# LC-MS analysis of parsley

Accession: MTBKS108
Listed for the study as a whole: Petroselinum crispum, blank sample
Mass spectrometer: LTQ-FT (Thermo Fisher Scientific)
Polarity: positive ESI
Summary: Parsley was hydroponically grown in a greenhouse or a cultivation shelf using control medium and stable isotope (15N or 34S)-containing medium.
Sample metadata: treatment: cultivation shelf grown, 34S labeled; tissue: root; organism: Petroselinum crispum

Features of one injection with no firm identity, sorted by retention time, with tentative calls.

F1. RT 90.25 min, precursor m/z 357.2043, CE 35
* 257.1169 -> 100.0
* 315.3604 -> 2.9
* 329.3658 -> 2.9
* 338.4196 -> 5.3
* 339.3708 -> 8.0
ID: Tentative formulas, best first: C22H29O4+ 0.21. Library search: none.

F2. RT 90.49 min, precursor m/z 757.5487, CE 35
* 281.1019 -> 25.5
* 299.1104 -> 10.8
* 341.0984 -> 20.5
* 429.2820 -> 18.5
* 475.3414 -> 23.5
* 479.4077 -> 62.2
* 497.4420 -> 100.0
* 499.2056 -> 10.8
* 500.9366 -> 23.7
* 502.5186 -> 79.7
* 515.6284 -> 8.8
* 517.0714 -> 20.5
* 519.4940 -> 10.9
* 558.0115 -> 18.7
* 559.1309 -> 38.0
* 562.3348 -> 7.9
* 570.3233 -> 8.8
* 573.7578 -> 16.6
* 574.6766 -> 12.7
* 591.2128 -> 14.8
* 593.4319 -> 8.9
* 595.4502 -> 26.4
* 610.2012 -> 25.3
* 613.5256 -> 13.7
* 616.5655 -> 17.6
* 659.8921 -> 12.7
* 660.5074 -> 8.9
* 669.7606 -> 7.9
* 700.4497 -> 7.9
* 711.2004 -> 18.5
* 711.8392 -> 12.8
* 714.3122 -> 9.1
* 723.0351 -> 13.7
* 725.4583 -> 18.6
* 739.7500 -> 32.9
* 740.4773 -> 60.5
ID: Best ion formula, uncertain: C41H78N2O8P+.

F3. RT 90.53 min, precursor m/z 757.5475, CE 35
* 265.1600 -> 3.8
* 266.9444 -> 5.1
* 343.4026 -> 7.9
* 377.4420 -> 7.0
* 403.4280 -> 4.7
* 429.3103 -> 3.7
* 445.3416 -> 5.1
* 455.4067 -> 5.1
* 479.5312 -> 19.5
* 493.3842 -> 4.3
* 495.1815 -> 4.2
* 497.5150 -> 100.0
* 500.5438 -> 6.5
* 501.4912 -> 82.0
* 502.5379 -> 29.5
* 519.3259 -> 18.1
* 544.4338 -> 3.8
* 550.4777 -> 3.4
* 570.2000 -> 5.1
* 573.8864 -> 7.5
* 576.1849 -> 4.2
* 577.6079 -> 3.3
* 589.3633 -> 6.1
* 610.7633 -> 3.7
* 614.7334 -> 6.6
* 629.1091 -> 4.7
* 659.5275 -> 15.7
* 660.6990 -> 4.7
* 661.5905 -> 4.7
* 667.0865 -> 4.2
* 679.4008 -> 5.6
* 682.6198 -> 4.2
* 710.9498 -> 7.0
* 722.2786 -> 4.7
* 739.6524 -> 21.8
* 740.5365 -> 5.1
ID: Tentative formulas, best first: C41H78N2O8P+ 0.25. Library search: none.

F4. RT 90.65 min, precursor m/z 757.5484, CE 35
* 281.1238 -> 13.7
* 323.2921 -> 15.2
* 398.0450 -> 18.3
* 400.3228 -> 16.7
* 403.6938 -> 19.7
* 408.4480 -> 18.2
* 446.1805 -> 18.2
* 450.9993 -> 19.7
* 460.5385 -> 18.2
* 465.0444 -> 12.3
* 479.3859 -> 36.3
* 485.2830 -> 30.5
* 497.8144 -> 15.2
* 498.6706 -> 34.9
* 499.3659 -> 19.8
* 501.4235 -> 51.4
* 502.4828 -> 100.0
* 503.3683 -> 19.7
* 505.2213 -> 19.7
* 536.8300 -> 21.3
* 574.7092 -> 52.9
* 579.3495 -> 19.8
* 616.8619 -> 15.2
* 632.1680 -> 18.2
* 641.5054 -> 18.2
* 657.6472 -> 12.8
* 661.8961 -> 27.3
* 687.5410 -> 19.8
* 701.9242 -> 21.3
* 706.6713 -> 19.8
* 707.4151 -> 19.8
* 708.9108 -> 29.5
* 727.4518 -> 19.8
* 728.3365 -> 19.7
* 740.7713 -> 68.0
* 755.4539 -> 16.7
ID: A weak lead: PE 36:4, C41H74NO8P, [M+NH4]+. Some main peaks are unassigned, so the spectrum may be mixed.

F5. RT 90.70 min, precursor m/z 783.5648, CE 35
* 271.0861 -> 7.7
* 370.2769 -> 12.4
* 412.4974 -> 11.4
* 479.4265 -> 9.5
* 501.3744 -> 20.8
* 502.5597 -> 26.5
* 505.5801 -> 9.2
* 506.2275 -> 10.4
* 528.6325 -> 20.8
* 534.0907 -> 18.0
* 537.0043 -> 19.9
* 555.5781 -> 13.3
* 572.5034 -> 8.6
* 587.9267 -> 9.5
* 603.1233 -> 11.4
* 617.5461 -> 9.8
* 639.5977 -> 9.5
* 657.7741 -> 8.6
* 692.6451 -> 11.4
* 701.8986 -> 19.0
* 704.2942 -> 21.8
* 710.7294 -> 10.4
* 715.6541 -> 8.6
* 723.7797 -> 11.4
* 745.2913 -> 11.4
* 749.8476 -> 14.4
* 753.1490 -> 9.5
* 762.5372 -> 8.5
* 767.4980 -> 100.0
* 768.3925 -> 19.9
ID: Best ion formula, uncertain: C43H80N2O8P+. Some main peaks are unassigned, so the spectrum may be mixed.

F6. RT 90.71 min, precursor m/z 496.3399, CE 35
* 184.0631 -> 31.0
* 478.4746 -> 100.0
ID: The ion is C24H51NO7P+. Some main peaks are unassigned, so the spectrum may be mixed.

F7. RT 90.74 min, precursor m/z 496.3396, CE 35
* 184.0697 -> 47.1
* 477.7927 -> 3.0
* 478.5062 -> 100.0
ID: Best ion formula, uncertain: C24H51NO7P+. Some main peaks are unassigned, so the spectrum may be mixed.

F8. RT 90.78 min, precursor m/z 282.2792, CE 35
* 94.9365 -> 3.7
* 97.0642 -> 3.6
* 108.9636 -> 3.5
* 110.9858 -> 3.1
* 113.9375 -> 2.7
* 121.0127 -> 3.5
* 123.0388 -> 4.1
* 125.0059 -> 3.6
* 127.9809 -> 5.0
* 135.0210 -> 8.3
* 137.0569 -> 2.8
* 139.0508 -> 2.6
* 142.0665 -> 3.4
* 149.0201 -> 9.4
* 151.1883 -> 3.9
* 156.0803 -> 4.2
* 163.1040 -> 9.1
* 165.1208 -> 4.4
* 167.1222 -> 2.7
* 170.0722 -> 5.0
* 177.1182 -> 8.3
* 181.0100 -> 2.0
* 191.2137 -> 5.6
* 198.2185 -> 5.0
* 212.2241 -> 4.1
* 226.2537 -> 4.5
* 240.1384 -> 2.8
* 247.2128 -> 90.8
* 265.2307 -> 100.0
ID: Best ion formula, uncertain: C18H36NO+. Some main peaks are unassigned, so the spectrum may be mixed.

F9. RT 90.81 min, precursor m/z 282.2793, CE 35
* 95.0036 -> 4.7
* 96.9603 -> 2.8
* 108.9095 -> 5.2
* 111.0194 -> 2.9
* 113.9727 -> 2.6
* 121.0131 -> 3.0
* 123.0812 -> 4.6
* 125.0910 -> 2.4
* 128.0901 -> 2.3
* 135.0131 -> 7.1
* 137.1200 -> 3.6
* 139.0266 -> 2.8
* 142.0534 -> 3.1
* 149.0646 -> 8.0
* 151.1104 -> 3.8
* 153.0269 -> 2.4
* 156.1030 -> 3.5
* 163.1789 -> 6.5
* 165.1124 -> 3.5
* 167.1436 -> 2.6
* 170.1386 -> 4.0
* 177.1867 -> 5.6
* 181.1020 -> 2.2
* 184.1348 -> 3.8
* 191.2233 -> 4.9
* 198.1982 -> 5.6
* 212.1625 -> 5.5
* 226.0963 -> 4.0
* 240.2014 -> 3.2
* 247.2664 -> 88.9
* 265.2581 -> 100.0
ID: Best ion formula, uncertain: C18H36NO+. This scan alone may not settle the call. Some main peaks are unassigned, so the spectrum may be mixed.

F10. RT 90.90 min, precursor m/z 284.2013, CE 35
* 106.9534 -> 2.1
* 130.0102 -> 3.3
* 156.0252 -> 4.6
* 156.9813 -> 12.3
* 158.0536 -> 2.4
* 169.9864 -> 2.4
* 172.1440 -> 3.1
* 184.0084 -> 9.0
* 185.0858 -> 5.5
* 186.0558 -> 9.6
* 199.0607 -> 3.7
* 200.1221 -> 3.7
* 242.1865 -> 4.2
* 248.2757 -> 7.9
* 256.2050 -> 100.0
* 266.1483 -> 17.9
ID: Tentative formulas, best first: C19H26NO+ 0.22. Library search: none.

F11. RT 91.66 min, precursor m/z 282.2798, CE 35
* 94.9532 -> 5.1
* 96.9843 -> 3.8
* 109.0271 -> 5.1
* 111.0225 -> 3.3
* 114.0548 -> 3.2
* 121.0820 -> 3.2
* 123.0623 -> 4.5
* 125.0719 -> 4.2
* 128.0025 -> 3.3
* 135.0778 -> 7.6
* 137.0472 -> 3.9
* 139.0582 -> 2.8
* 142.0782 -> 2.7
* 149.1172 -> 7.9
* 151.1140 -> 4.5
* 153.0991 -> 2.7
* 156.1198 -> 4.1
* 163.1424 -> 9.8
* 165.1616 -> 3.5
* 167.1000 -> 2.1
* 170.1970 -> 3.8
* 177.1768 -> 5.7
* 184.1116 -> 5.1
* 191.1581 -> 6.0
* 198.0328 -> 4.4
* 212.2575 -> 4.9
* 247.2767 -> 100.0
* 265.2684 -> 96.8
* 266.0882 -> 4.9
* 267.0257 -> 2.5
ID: Best ion formula, uncertain: C18H36NO+. This scan alone may not settle the call. Some main peaks are unassigned, so the spectrum may be mixed.

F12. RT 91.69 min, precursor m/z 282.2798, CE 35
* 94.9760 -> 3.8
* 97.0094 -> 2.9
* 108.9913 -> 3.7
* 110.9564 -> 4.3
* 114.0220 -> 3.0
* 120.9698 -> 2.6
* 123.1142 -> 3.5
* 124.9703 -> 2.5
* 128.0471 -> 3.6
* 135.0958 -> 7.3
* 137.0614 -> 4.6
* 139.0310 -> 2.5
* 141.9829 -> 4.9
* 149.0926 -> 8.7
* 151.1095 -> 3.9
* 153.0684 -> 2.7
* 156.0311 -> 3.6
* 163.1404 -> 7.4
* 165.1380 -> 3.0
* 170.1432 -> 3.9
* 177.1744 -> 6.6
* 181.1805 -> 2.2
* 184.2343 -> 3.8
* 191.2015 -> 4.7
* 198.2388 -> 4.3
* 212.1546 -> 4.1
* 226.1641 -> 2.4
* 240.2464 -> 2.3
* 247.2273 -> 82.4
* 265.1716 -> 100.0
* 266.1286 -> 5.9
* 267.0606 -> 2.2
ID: Best ion formula, uncertain: C18H36NO+. This scan alone may not settle the call. Some main peaks are unassigned, so the spectrum may be mixed.

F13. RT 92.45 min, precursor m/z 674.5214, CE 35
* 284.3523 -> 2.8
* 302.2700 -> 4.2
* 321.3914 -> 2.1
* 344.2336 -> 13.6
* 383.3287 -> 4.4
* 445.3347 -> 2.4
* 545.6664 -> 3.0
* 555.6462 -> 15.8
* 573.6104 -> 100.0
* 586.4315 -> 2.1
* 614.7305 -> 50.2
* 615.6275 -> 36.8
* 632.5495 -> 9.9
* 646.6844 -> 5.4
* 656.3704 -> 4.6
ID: Reads as inorganic or metal-containing ion.

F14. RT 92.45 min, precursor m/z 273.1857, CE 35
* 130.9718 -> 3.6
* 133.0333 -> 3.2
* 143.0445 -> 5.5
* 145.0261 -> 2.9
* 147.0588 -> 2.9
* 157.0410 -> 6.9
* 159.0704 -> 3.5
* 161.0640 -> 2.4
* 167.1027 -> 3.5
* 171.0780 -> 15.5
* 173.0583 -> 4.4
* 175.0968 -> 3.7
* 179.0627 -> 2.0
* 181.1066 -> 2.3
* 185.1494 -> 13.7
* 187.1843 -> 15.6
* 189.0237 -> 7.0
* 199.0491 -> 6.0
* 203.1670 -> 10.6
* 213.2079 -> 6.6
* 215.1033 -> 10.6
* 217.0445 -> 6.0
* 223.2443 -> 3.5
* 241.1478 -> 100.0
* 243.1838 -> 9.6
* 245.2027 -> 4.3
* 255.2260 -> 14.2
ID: Neutral losses: C3H2O3 to 187.1843. No formula scored well. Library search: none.

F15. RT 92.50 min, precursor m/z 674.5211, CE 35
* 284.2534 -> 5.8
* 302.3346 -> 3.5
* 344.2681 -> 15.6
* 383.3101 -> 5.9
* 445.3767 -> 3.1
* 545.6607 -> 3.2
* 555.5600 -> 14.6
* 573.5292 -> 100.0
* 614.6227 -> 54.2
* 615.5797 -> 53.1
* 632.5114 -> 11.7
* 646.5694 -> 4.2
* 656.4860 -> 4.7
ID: Reads as inorganic or metal-containing ion.

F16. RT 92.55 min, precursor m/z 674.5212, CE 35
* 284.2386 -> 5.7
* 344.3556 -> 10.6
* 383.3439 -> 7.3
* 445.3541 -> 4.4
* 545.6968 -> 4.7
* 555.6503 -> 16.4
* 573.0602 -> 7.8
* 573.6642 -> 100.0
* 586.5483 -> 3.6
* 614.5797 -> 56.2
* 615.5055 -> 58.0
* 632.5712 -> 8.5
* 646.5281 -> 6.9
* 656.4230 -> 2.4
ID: Reads as inorganic or metal-containing ion.
